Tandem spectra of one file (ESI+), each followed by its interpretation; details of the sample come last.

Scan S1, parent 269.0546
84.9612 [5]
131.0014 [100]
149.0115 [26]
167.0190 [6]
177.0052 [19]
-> Reads as metal adduct ion. (p = 0.70). Eluted at 0.2 min.

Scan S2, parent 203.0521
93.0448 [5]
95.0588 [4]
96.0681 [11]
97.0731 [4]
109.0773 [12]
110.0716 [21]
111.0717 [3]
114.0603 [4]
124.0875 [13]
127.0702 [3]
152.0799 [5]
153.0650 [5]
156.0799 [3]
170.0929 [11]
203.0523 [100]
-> Ion formula probably C6H12NaO6+. A better scan would help confirm this. Eluted at 0.2 min.

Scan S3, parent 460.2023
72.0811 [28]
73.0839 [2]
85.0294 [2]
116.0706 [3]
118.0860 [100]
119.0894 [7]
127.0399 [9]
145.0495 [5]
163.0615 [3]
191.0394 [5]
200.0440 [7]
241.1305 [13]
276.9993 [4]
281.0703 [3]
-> By mass alone: 145.0495 C6H9O4+, 118.0860 C5H12NO2+, 72.0811 C4H10N+. No confident formula. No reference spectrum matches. Eluted at 0.3 min.

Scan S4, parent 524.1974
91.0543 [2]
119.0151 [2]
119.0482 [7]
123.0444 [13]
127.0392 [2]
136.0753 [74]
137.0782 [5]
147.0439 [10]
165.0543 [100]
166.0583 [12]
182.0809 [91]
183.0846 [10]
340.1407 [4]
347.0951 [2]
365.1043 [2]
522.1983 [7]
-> By mass alone: 136.0753 C8H10NO+, 123.0444 C7H7O2+. Possible markers: 136.0753 (tyrosine immonium). No confident formula. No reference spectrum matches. Eluted at 0.4 min.

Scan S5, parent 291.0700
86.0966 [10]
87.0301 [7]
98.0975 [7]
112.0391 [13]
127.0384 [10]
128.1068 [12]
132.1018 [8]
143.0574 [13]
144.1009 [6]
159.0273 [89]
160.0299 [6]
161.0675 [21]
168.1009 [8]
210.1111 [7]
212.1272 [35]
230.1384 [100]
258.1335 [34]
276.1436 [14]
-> Composition C10H12N4NaO5+; not identified further. Much of the strong signal is not assigned to this ion. Eluted at 0.5 min.

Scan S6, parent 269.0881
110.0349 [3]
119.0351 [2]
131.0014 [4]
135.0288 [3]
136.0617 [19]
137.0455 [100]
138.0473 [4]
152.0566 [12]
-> Likely Inosine, O=c1nc[nH]c2c1ncn2C1OC(CO)C(O)C1O (C10H12N4O5, [M+H]+). Likely class: Purine nucleosides. (p = 0.89). Eluted at 0.6 min.
Candidates for C10H12N4O5 [M+H]+, with the chance of each: 89% Inosine, O=c1nc[nH]c2c1ncn2C1OC(CO)C(O)C1O; 11% not listed
Peak assignments: 137.0455 C5H5N4O+ from *n1cnc2c(=O)nc[nH]c21

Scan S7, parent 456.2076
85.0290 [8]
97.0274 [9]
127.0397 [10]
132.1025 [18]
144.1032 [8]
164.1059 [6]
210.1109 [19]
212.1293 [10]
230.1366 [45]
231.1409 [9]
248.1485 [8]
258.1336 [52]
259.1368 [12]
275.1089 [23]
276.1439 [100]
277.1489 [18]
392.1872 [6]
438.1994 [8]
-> Likely formula C18H33NO12 ([M+H]+, ion C18H34NO12+). A better scan would help confirm this. (p = 0.90). Eluted at 0.6 min.
Peak assignments: 276.1439 C12H22NO6+; 258.1336 C12H20NO5+; 248.1485 C11H22NO5+; 164.1059 C10H14NO+; 132.1025 C6H14NO2+; 127.0397 C6H7O3+; 97.0274 C5H5O2+; 85.0290 C4H5O2+

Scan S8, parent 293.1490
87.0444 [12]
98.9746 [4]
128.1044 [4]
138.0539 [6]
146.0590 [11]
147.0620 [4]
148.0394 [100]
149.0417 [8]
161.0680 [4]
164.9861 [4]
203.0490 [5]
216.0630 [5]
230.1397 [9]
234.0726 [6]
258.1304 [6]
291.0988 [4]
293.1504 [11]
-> By mass alone: 87.0444 C4H7O2+. Candidate ion formulas, none certain: C15H21N2O4+ (score 0.26, explains 33%). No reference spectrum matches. Eluted at 0.6 min.

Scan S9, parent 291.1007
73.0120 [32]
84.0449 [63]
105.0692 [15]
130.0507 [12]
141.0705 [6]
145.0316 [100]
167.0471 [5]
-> Likely Glutamyl-S-allylcysteine, C=CCSCC(NC(=O)CCC(N)C(=O)O)C(=O)O (C11H18N2O5S, [M+H]+). Likely class: Carboxylic acids and derivatives. (p = 0.81). Eluted at 1.3 min.
Candidates for C11H18N2O5S [M+H]+, with the chance of each: 81% Glutamyl-S-allylcysteine, C=CCSCC(NC(=O)CCC(N)C(=O)O)C(=O)O; 19% not listed
Peak assignments: 145.0316 C6H9O2S+ from *C(CSCC=C)C(=O)O; 141.0705 C11H9+; 105.0692 C8H9+; 84.0449 C4H6NO+

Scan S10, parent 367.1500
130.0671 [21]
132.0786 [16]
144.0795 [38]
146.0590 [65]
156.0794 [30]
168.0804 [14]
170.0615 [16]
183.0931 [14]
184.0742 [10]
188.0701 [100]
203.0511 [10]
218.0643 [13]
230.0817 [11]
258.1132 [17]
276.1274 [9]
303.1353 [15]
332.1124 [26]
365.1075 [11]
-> [M+H]+ of C17H22N2O7; probably 1-beta-D-Glucopyranosyl-L-tryptophan, NC(Cc1cn(C2OC(CO)C(O)C(O)C2O)c2ccccc12)C(=O)O or a near isomer. A better scan would help confirm this. (p = 0.80). Eluted at 1.6 min.
Candidates for C17H22N2O7 [M+H]+, with the chance of each: 30% Tryptophan 2-C-mannoside, NC(Cc1c(C2OC(CO)C(O)C(O)C2O)[nH]c2ccccc12)C(=O)O; 20% 1-beta-D-Glucopyranosyl-L-tryptophan, NC(Cc1cn(C2OC(CO)C(O)C(O)C2O)c2ccccc12)C(=O)O; 3% O=C(O)C1Cc2c([nH]c3ccccc23)C(C(O)C(O)C(O)C(O)CO)N1; 47% not listed
Peak assignments: 332.1124 C17H18NO6+ (loss of H2O + NH3); 258.1132 C15H16NO3+; 230.0817 C13H12NO3+; 188.0701 C11H10NO2+; 168.0804 C12H10N+; 146.0590 C9H8NO+

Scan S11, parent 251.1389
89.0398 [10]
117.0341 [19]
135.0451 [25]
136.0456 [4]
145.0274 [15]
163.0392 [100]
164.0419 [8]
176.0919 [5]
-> Candidate ion formulas, none certain: C13H19N2O3+ (score 0.17, explains 30%). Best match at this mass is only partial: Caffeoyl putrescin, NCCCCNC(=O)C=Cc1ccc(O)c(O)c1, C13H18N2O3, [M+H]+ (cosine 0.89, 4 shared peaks). Eluted at 1.7 min.

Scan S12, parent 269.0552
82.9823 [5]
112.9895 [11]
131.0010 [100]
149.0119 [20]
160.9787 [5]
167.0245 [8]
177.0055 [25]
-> Reads as metal adduct ion. (p = 0.70). Eluted at 1.9 min.

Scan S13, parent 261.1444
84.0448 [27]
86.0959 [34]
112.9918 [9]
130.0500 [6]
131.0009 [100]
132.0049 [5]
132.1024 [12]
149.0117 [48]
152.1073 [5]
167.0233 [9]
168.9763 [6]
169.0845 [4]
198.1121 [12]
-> Composition C11H21N2O5+; not identified further. Much of the strong signal is not assigned to this ion. Eluted at 2.0 min.

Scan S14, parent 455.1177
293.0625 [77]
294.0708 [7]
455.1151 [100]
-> Likely formula C18H24O12 ([M+Na]+, ion C18H24NaO12+). (p = 0.88). Eluted at 2.0 min.
Candidates for C18H24O12 [M+Na]+, with the chance of each: 31% Griselinoside, COC(=O)C1=COC(OC2OC(CO)C(O)C(O)C2O)C2C(C(=O)OC)CC(=O)C12; 6% Asperulosidic acid, CC(=O)OCC1=CC(O)C2C(C(=O)O)=COC(OC3OC(CO)C(O)C(O)C3O)C12; 63% not listed
Peak assignments: 455.1151 C18H24NaO12+ (precursor); 293.0625 C12H14NaO7+

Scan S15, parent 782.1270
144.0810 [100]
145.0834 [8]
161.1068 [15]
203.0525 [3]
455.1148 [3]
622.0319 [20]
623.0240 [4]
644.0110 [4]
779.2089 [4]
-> By mass alone: 161.1068 C10H13N2+, 144.0810 C10H10N+. No confident formula. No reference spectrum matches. Eluted at 2.1 min.

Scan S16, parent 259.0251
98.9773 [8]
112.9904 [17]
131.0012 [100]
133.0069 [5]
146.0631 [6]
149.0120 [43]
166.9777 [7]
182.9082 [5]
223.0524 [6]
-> Reads as metal adduct ion. (p = 0.82). Eluted at 2.4 min.

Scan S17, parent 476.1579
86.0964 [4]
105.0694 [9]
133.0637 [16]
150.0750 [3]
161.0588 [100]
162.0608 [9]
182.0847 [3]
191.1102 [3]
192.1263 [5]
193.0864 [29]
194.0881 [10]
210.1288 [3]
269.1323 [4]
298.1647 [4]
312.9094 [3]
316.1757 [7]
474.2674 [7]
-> Ion formula probably C20H30NO10S+. (p = 0.69). Eluted at 3.1 min.
Peak assignments: 316.1757 C15H26NO6+; 193.0864 C11H13O3+; 161.0588 C10H9O2+; 133.0637 C9H9O+; 105.0694 C8H9+

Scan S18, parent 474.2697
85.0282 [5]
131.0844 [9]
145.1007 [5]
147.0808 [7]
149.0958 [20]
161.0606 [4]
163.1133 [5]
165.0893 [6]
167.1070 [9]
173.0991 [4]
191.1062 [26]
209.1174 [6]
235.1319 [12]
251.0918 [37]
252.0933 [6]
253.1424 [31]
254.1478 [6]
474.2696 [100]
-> By mass alone: 167.1070 C10H15O2+, 149.0958 C10H13O+, 145.1007 C11H13+, 85.0282 C4H5O2+. No confident formula. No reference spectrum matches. Eluted at 3.2 min.

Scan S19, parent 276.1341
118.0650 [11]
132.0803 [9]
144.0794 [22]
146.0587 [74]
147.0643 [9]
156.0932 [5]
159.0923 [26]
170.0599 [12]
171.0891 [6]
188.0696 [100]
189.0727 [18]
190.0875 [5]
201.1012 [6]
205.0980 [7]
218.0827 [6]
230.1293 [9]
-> [M+H]+ of C14H17N3O3; probably Alanyl-tryptophan, CC(N)C(=O)NC(Cc1c[nH]c2ccccc12)C(=O)O or a near isomer. Likely class: Carboxylic acids and derivatives. (p = 0.71). Eluted at 3.2 min.
Candidates for C14H17N3O3 [M+H]+, with the chance of each: 71% Alanyl-tryptophan, CC(N)C(=O)NC(Cc1c[nH]c2ccccc12)C(=O)O; 29% not listed
Peak assignments: 230.1293 C13H16N3O+ (loss of CH2O2); 201.1012 C12H13N2O+ (loss of C2H5NO2); 188.0696 C11H10NO2+ (loss of C3H8N2O); 170.0599 C11H8NO+; 159.0923 C10H11N2+; 132.0803 C9H10N+; 118.0650 C8H8N+

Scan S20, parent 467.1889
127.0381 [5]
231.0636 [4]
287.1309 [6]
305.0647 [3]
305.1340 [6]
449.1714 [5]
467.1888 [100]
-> Ion formula probably C21H32NaO10+. Eluted at 3.2 min.

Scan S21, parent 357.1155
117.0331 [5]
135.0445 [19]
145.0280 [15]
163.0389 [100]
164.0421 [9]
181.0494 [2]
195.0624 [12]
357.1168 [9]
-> Likely formula C14H22O9 ([M+Na]+, ion C14H22NaO9+). A better scan would help confirm this. (p = 0.90). Eluted at 3.2 min.
Peak assignments: 357.1168 C14H22NaO9+ (precursor); 195.0624 C8H12NaO4+; 163.0389 C9H7O3+; 145.0280 C9H5O2+; 135.0445 C8H7O2+; 117.0331 C8H5O+

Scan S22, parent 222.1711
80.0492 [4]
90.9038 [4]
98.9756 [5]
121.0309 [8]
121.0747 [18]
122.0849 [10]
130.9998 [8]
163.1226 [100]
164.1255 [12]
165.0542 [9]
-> Likely formula C11H19N5 ([M+H]+, ion C11H20N5+). A better scan would help confirm this. (p = 0.89). Eluted at 3.2 min.
Peak assignments: 163.1226 C10H15N2+ (loss of CH5N3)

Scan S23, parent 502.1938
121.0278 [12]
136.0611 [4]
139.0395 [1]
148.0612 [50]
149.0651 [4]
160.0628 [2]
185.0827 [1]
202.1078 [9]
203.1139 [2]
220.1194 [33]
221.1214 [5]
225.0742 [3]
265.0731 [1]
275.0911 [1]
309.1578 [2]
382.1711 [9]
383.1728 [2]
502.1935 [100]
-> Ion formula probably C23H28N5O8+. (p = 0.51). Eluted at 3.3 min.
Peak assignments: 502.1935 C23H28N5O8+ (precursor); 382.1711 C16H24N5O6+; 220.1194 C10H14N5O+; 121.0278 C7H5O2+

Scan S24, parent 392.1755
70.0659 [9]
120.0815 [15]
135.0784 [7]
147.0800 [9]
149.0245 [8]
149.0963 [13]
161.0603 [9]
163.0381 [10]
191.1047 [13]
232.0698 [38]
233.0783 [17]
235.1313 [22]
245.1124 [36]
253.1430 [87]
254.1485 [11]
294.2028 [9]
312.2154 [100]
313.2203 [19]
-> By mass alone: 149.0963 C10H13O+. No confident formula. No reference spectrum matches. Eluted at 3.3 min.

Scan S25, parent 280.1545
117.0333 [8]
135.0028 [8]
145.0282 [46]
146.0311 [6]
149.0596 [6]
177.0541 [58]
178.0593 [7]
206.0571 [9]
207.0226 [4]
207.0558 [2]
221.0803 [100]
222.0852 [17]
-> Likely Feruloylcholine, COc1cc(C=CC(=O)OCC[N+](C)(C)C)ccc1O (C15H22NO4, [M]+). Likely class: Cinnamic acids and derivatives. (p = 0.77). Eluted at 3.5 min.
Candidates for C15H22NO4 [M]+, with the chance of each: 77% Feruloylcholine, COc1cc(C=CC(=O)OCC[N+](C)(C)C)ccc1O; 5% COc1ccc(C=CC(=O)OCC[N+](C)(C)C)cc1O; 18% not listed
Peak assignments: 221.0803 C12H13O4+ from *CCOC(=O)C=Cc1ccc(O)c(OC)c1; 177.0541 C10H9O3+ feruloyl acylium; 149.0596 C9H9O2+ from *C=Cc1ccc(O)c(OC)c1; 145.0282 C9H5O2+; 117.0333 C8H5O+

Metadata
Source given for the study: food metagenome
Mass spectrometer: maXis
Preparation in this study: Ethanol extraction; C18 reversed-phase UPLC with Bruker maXis Impact QTOF mass spectrometry.
Sample metadata: method: C18 RP-UPLC, Bruker maXis Impact QTOF; extract: ethanol; material: food
Project: ONR - Human Diet - QTOF
Keywords: food
